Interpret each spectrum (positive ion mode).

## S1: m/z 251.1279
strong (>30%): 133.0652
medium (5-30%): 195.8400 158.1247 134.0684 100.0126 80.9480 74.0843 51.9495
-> C14H19O4+; most likely C14H18O4 as [M+H]+. No structure assigned. Retention 324 s.
Candidates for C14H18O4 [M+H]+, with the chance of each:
  Cinoxate, CCOCCOC(=O)C=Cc1ccc(OC)cc1, p=48%
  not listed, p=52%
Peak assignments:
  133.0652 C9H9O+

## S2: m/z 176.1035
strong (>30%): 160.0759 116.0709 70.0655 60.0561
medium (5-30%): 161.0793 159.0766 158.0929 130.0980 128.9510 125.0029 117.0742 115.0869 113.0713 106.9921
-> [M+H]+ of C6H13N3O3; best candidate, uncertain: Citrulline, NC(=O)NCCCC(N)C(=O)O. Retention 24 s.
Candidates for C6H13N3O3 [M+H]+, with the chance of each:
  Citrulline, NC(=O)NCCCC(N)C(=O)O, p=58%
  not listed, p=42%
Peak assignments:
  70.0655 C4H8N+
  113.0713 C5H9N2O+ (CH5NO2 lost)
  115.0869 C5H11N2O+ (CH3NO2 lost)
  116.0709 C5H10NO2+ (CH4N2O lost)
  130.0980 C5H12N3O+ (CH2O2 lost)
  158.0929 C6H12N3O2+ (H2O lost)
  159.0766 C6H11N2O3+ (NH3 lost)

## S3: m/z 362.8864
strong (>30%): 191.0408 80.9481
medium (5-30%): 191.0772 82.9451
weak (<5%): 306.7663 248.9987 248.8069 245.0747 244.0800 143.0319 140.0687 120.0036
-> Reads as inorganic or metal-containing ion. This scan alone may not settle the call. Retention 14 s.

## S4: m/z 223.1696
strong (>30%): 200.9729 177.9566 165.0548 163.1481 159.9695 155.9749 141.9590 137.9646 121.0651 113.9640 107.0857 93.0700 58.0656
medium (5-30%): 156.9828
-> Ion formula probably C14H23O2+. Much of the strong signal is not assigned to this ion. Retention 410 s.

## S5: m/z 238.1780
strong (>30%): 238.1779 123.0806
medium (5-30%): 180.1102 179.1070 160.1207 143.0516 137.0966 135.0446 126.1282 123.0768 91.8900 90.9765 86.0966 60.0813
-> Ion formula C12H25NNaO2+; adduct and structure open. Another ion of the same compound would help confirm this. Retention 215 s.

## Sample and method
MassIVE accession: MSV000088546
